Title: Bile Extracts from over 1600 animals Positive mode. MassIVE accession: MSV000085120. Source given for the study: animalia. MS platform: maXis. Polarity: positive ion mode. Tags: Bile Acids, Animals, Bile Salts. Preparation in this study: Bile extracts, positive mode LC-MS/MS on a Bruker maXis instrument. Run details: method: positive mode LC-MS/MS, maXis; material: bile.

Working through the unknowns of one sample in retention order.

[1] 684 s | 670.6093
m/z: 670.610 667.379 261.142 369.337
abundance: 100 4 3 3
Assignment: Ion formula probably C44H80NO3+. This scan alone may not settle the call.

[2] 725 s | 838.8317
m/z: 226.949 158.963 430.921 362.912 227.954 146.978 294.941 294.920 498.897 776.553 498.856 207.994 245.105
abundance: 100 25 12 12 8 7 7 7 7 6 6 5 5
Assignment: Probably not a sample metabolite as such: salt cluster ion, C12H8O20F6Na11+. This scan alone may not settle the call.

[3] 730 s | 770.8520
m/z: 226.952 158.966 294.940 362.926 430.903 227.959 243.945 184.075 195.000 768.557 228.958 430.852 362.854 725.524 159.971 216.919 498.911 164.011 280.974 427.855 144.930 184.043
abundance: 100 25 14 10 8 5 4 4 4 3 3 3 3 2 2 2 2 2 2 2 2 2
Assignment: Probably not a sample metabolite as such: salt cluster ion, C11H7O18F6Na10+.

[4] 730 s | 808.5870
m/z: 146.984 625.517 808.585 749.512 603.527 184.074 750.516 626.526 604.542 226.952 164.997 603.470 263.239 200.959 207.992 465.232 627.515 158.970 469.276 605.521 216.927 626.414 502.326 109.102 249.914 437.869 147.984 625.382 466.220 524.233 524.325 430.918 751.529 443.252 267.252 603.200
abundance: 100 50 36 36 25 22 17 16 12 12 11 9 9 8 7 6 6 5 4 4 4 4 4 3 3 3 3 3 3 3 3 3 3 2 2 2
ann: [C4H4O4P+] - [C44H84NNaO8P+ precursor] [C41H75NaO8P+] - - - - - - - - - - - - - - - - - - - - - - - - - - - - - - - -
Assignment: Composition C44H84NNaO8P+; not identified further. Likely class: Glycerophospholipids.

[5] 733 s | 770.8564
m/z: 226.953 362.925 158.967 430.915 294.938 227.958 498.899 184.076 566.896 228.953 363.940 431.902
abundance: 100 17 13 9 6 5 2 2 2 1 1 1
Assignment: Probably not a sample metabolite as such: salt cluster ion, C11H7O18F6Na10+. This scan alone may not settle the call.

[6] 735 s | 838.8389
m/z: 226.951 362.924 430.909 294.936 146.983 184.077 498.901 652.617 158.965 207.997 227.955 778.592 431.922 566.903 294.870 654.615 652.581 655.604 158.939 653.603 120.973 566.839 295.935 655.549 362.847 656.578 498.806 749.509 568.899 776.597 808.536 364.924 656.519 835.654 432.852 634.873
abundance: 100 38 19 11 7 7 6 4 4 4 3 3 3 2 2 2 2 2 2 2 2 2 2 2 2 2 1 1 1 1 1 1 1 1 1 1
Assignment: Probably not a sample metabolite as such: salt cluster ion, C12H8O20F6Na11+.

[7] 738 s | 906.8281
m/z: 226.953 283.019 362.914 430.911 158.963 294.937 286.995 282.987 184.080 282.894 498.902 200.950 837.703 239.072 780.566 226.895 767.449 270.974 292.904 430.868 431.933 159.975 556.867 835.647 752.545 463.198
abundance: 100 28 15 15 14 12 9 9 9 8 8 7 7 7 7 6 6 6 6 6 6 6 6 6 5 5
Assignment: Probably not a sample metabolite as such: salt cluster ion, C13H13O26Na14+. This scan alone may not settle the call.
